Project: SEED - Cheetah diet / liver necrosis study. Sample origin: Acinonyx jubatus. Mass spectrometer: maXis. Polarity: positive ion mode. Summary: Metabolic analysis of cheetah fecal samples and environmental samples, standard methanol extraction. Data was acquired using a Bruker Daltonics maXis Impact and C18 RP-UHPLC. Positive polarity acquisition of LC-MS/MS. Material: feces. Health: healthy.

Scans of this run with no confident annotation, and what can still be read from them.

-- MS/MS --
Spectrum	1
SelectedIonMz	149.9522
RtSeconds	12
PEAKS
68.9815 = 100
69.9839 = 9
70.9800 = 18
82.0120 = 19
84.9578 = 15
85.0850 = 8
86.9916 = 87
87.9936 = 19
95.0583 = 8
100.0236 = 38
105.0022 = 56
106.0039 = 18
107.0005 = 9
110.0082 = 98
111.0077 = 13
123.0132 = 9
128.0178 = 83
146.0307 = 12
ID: No formula scored well. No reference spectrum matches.

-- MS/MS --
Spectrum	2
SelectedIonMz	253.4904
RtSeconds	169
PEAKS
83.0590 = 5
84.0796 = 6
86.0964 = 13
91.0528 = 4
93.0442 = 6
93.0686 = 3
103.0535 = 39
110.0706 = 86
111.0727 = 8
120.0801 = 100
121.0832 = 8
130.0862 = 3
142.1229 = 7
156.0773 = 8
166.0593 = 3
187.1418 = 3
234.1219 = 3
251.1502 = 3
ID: No formula scored well. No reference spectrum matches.

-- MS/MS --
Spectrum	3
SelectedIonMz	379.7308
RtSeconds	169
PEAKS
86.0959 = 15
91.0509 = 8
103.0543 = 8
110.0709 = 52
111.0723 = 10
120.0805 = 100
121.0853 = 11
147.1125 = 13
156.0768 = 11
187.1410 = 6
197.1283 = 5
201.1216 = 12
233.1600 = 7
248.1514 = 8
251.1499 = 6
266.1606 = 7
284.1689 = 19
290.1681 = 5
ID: Small ions: 147.1125 C6H15N2O2+, 120.0805 C8H10N+, 110.0709 C5H8N3+, 103.0543 C8H7+, 86.0959 C5H12N+. Often a marker: 120.0805 (phenylalanine immonium), 110.0709 (histidine immonium), 86.0959 (leucine or isoleucine immonium); isomers are possible. No formula scored well. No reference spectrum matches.
